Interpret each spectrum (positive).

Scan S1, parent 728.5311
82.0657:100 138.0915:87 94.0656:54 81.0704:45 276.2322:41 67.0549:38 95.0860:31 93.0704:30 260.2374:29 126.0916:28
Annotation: Fragments with one fitting formula: 138.0915 C8H12NO+, 126.0916 C7H12NO+, 95.0860 C7H11+, 94.0656 C6H8N+, 93.0704 C7H9+, 82.0657 C5H8N+, 81.0704 C6H9+. No formula scored well. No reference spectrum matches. Observed at 8.0 min.

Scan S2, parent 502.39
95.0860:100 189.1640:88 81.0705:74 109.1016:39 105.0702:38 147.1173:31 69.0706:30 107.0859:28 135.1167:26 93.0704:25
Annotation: Fragments with one fitting formula: 109.1016 C8H13+, 107.0859 C8H11+, 105.0702 C8H9+, 95.0860 C7H11+, 93.0704 C7H9+. No formula scored well. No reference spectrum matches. Observed at 8.1 min.

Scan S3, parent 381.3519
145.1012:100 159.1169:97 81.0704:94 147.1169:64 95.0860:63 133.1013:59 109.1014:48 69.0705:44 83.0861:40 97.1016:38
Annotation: Fragments with one fitting formula: 159.1169 C12H15+, 145.1012 C11H13+, 109.1014 C8H13+, 97.1016 C7H13+, 95.0860 C7H11+, 83.0861 C6H11+, 81.0704 C6H9+. No formula scored well. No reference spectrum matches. Observed at 8.4 min.

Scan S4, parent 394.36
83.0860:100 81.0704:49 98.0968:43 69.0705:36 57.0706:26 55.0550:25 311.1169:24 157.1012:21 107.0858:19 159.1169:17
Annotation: Fragments with one fitting formula: 159.1169 C12H15+, 157.1012 C12H13+, 107.0858 C8H11+, 98.0968 C6H12N+, 83.0860 C6H11+, 81.0704 C6H9+. No formula scored well. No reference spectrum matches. Observed at 8.5 min.

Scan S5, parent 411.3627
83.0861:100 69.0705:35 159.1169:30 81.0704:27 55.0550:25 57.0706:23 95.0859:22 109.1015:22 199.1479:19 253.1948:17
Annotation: Fragments with one fitting formula: 159.1169 C12H15+, 109.1015 C8H13+, 95.0859 C7H11+, 83.0861 C6H11+, 81.0704 C6H9+. No formula scored well. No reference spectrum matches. Observed at 8.5 min.

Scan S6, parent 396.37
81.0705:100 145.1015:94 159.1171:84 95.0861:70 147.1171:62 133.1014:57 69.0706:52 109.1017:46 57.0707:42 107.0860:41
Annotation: C29H47+; most likely C29H50O2 as [M+H-2H2O]+. No structure assigned. Class: Steroids and steroid derivatives. The selected precursor is its M+1 isotope peak. Observed at 8.6 min.

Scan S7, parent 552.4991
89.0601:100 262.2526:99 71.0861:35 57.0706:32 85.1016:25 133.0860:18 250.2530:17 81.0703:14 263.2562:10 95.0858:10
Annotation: Fragments with one fitting formula: 95.0858 C7H11+, 89.0601 C4H9O2+, 85.1016 C6H13+, 81.0703 C6H9+, 71.0861 C5H11+. Often a marker: 89.0601 (polyethylene glycol unit); isomers are possible. No formula scored well. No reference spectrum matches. Observed at 9.3 min.

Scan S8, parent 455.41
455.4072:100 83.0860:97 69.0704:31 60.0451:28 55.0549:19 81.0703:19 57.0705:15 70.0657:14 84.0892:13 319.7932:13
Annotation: Fragments with one fitting formula: 83.0860 C6H11+, 81.0703 C6H9+, 70.0657 C4H8N+, 69.0704 C5H9+. No formula scored well. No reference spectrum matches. Observed at 10.0 min.

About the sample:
Organism or sample type: Euphorbiaceae
Acquired on: Q-Exactive Plus
Preparation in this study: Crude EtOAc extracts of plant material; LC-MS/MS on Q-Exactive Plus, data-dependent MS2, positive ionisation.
Run details: setting: New Caledonia; method: Q-Exactive Plus, ddMS2, positive mode; material: plant crude extract; extract: ethyl acetate
Title: New Caledonian Euphorbiaceae part2
Repository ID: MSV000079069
